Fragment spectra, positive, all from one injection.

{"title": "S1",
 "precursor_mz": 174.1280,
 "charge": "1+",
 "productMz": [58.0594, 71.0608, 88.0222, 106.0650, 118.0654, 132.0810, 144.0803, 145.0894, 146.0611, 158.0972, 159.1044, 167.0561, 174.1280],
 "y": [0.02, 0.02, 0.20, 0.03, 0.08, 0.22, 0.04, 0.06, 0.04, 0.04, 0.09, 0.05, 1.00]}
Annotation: Tentatively 2,2,4-Trimethyl-1,2-dihydroquinoline, CC1=CC(C)(C)Nc2ccccc21 (C12H15N, [M+H]+). (p = 0.66). RT 0.1 min.
Possible structures for C12H15N [M+H]+ (probability): 0.66 2,2,4-Trimethyl-1,2-dihydroquinoline, CC1=CC(C)(C)Nc2ccccc21 | 0.34 something else
Annotated peaks: 174.1280 precursor | 159.1044 C11H13N+• | 158.0972 C11H12N+ (CH4 lost) | 145.0894 C10H11N+• | 144.0803 C10H10N+ (C2H6 lost) | 132.0810 C9H10N+ (C3H6 lost) | 118.0654 C8H8N+ (C4H8 lost) | 106.0650 C7H8N+ (C5H8 lost)

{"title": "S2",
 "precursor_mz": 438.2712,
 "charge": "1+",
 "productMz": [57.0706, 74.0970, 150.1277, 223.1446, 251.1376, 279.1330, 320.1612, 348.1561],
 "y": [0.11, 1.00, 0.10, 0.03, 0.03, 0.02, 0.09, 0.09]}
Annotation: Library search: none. Formula: undetermined. Fragments with one fitting formula: 150.1277 C10H16N+, 74.0970 C4H12N+. RT 2.6 min.

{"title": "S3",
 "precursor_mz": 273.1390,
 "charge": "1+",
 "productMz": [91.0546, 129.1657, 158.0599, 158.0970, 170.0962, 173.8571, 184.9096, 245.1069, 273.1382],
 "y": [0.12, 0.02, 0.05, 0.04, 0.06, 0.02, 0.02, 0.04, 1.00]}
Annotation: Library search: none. Formula: undetermined. Neutral losses: C2H4 to 245.1069. Fragments with one fitting formula: 91.0546 C7H7+. Commonly read as 91.0546 (benzyl or tropylium), though other structures fit. RT 3.2 min.

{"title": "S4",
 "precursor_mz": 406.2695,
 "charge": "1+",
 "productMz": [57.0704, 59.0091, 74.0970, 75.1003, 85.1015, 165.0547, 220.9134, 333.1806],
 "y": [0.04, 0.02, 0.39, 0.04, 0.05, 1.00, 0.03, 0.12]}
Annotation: Ion formula probably C22H36N3O4+. (p = 0.64). RT 4.7 min.
Annotated peaks: 165.0547 C9H9O3+ | 85.1015 C6H13+ | 74.0970 C4H12N+

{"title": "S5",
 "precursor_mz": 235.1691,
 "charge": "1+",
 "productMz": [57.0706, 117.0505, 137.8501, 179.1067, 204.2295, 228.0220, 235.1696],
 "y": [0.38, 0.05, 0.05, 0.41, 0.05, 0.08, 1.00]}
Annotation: Tentatively 3,5-Ditert-butyl-4-hydroxybenzaldehyde, CC(C)(C)c1cc(C=O)cc(C(C)(C)C)c1O (C15H22O2, [M+H]+). (p = 0.52). RT 9.0 min.
Possible structures for C15H22O2 [M+H]+ (probability): 0.52 3,5-Ditert-butyl-4-hydroxybenzaldehyde, CC(C)(C)c1cc(C=O)cc(C(C)(C)C)c1O | 0.48 something else
Annotated peaks: 235.1696 precursor | 179.1067 C11H15O2+ (C4H8 lost) | 57.0706 C4H9+

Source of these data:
Species: Bacillus subtilis
Treatment: sulfadimethoxine
Title: ChemProp2-Xenobiotic Metabolism
Keywords: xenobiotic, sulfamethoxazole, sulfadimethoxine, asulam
